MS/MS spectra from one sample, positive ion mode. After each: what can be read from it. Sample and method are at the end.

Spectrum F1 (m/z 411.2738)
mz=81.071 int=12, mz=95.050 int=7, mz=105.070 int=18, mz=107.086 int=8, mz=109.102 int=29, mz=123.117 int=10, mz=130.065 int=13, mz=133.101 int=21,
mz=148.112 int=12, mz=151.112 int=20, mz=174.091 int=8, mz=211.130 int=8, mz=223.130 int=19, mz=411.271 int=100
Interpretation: By mass alone: 151.112 C10H15O+, 148.112 C10H14N+, 133.101 C10H13+, 130.065 C9H8N+, 123.117 C9H15+, 109.102 C8H13+, 107.086 C8H11+, 105.070 C8H9+, 95.050 C6H7O+, 81.071 C6H9+. Commonly read as 130.065 (indole methylene), though other structures fit. RT = 12.1 min

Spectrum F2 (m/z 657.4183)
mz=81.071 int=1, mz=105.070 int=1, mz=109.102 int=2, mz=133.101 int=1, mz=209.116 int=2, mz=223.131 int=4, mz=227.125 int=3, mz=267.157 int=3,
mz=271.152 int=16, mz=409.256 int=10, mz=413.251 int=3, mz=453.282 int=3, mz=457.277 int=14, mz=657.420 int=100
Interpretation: By mass alone: 133.101 C10H13+, 109.102 C8H13+, 105.070 C8H9+, 81.071 C6H9+. Formula candidates: C33H62NaO11+ (100% of fragment height). RT = 12.2 min

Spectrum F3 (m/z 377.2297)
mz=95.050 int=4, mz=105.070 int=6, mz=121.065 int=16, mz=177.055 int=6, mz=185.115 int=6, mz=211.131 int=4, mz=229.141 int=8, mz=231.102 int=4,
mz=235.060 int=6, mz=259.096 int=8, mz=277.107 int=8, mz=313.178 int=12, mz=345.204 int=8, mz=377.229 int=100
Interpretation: Best ion formula, uncertain: C20H34NaO5+. RT = 12.3 min.
Fragment ions: 377.229 = C20H34NaO5+ precursor; 345.204 = C19H30NaO4+ (loss of CH4O); 229.141 = C10H22NaO4+ (loss of C10H12O); 211.131 = C10H20NaO3+ (loss of C10H14O2); 185.115 = C8H18NaO3+ (loss of C12H16O2); 177.055 = C10H9O3+; 121.065 = C8H9O+; 105.070 = C8H9+; 95.050 = C6H7O+

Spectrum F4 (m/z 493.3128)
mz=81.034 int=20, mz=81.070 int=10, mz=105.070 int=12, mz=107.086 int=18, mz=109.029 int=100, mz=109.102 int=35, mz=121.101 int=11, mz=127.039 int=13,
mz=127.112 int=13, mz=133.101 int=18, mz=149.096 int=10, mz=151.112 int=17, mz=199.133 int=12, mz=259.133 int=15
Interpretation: By mass alone: 151.112 C10H15O+, 149.096 C10H13O+, 133.101 C10H13+, 127.112 C8H15O+, 127.039 C6H7O3+, 121.101 C9H13+, 109.102 C8H13+, 109.029 C6H5O2+, 107.086 C8H11+, 105.070 C8H9+, 81.070 C6H9+, 81.034 C5H5O+. Formula candidates: C26H46NaO7+ (96% of fragment height). RT = 12.3 min

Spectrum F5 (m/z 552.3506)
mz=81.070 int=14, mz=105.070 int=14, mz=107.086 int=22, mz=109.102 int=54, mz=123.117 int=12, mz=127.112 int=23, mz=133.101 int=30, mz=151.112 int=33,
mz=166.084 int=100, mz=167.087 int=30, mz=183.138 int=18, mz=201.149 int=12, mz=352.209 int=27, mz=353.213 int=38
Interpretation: By mass alone: 151.112 C10H15O+, 133.101 C10H13+, 127.112 C8H15O+, 123.117 C9H15+, 109.102 C8H13+, 107.086 C8H11+, 105.070 C8H9+, 81.070 C6H9+. RT = 12.3 min

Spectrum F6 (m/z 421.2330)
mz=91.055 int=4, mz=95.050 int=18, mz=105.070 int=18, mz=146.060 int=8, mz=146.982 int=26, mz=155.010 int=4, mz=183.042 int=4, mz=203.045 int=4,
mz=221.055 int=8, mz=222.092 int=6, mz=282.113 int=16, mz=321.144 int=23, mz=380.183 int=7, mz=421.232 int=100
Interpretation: Likely Tri(butoxyethyl)phosphate, CCCCOCCOP(=O)(OCCOCCCC)OCCOCCCC (C18H39O7P, [M+Na]+). Likely class: Organic phosphoric acids and derivatives. RT = 12.4 min.
Possible structures for C18H39O7P [M+Na]+ (probability): Tri(butoxyethyl)phosphate, CCCCOCCOP(=O)(OCCOCCCC)OCCOCCCC (0.77); tris[2-(2-methylpropoxy)ethyl] phosphate, CC(C)COCCOP(=O)(OCCOCC(C)C)OCCOCC(C)C (0.07); none of these (0.16)
Fragment ions: 421.232 = C18H39NaO7P+ precursor; 321.144 = C12H27NaO6P+ (loss of C6H12O); 221.055 = C6H15NaO5P+; 203.045 = C6H13NaO4P+; 146.982 = C2H5NaO4P+; 105.070 = C8H9+; 95.050 = C6H7O+; 91.055 = C7H7+

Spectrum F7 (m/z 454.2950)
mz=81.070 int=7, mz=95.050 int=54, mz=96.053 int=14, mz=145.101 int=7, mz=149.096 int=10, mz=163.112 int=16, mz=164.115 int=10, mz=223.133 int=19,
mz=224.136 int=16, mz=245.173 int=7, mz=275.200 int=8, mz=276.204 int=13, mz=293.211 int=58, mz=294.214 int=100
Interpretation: By mass alone: 149.096 C10H13O+, 145.101 C11H13+, 95.050 C6H7O+, 81.070 C6H9+. RT = 12.4 min

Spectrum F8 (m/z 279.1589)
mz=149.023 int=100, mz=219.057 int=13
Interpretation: [M+H]+ of C16H22O4; probably Dibutyl phthalate, CCCCOC(=O)c1ccccc1C(=O)OCCCC or a near isomer. Likely class: Benzene and substituted derivatives. RT = 12.5 min.
Possible structures for C16H22O4 [M+H]+ (probability): Dibutyl phthalate, CCCCOC(=O)c1ccccc1C(=O)OCCCC (0.81); Diisobutyl phthalate, CC(C)COC(=O)c1ccccc1C(=O)OCC(C)C (0.06); none of these (0.13)
Fragment ions: 149.023 = C8H5O3+ (loss of C8H18O)

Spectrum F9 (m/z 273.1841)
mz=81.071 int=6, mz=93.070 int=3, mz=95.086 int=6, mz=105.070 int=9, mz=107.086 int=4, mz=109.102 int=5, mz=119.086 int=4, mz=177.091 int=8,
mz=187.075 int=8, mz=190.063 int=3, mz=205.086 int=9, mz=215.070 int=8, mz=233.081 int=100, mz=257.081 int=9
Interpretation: Best ion formula, uncertain: C18H25O2+. A better scan would help confirm this. Much of the strong signal is not assigned to this ion. RT = 12.6 min

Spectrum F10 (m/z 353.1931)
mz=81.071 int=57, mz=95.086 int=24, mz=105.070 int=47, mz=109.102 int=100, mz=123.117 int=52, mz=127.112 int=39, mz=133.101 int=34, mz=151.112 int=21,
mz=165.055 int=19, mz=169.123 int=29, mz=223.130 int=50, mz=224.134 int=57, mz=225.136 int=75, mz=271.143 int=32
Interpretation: By mass alone: 169.123 C10H17O2+, 151.112 C10H15O+, 133.101 C10H13+, 127.112 C8H15O+, 123.117 C9H15+, 109.102 C8H13+, 105.070 C8H9+, 95.086 C7H11+, 81.071 C6H9+. RT = 12.6 min

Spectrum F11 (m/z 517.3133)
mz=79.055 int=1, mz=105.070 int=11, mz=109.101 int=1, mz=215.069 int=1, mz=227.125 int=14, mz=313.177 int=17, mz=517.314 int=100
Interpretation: Formula candidates: C28H46NaO7+ (100% of fragment height). Top candidate: [M+Na]+ of C28H46O7. If C28H46NaO7+: assigned ions: 313.177 C18H26NaO3+, 227.125 C10H20NaO4+, 109.101 C8H13+, 105.070 C8H9+. RT = 12.6 min

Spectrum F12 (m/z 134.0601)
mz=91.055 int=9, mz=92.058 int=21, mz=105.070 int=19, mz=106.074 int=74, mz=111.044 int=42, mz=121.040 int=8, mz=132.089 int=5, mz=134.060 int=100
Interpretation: The ion is C8H8NO+. RT = 12.6 min

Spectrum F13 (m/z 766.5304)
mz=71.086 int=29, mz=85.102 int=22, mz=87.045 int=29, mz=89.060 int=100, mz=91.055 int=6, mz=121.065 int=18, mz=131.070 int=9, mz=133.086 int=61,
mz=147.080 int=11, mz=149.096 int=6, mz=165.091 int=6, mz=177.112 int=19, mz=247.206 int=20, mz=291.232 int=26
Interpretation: [M+NH4]+ of C39H72O13; a weak lead is CCCCCCCCCc1ccc(OCCOCCOCCOCCOCCOCCOCCOCCOCCOCCOCCOCCO)cc1 or something close to it. RT = 12.7 min.
Possible structures for C39H72O13 [M+NH4]+ (probability): CCCCCCCCCc1ccc(OCCOCCOCCOCCOCCOCCOCCOCCOCCOCCOCCOCCO)cc1 (0.33); CCCCCCC(C)(C)c1ccc(OCCOCCOCCOCCOCCOCCOCCOCCOCCOCCOCCOCCO)cc1 (0.04); none of these (0.63)
Fragment ions: 291.232 = C19H31O2+; 247.206 = C17H27O+; 177.112 = C8H17O4+; 165.091 = C10H13O2+; 149.096 = C10H13O+; 147.080 = C10H11O+; 133.086 = C6H13O3+; 131.070 = C6H11O3+; 121.065 = C8H9O+; 91.055 = C7H7+; 89.060 = C4H9O2+; 87.045 = C4H7O2+; 85.102 = C6H13+; 71.086 = C5H11+

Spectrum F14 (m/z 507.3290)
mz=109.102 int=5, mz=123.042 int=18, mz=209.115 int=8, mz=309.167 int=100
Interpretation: Likely formula C27H48O7 ([M+Na]+, ion C27H48NaO7+). Another ion of the same compound would help confirm this. RT = 12.9 min.
Fragment ions: 309.167 = C15H26NaO5+ (loss of C12H22O2); 209.115 = C10H18NaO3+; 123.042 = C5H8NaO2+; 109.102 = C8H13+

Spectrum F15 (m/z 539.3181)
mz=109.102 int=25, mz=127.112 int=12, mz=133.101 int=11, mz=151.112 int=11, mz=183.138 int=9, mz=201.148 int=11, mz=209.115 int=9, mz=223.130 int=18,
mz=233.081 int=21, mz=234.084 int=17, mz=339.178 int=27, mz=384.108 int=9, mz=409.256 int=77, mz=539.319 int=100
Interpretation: By mass alone: 151.112 C10H15O+, 133.101 C10H13+, 127.112 C8H15O+, 109.102 C8H13+. RT = 12.9 min

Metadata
Study organism: Streptomyces
Instrument: Q Exactive
Sample: genotype: wild type; extract: methanol
Project: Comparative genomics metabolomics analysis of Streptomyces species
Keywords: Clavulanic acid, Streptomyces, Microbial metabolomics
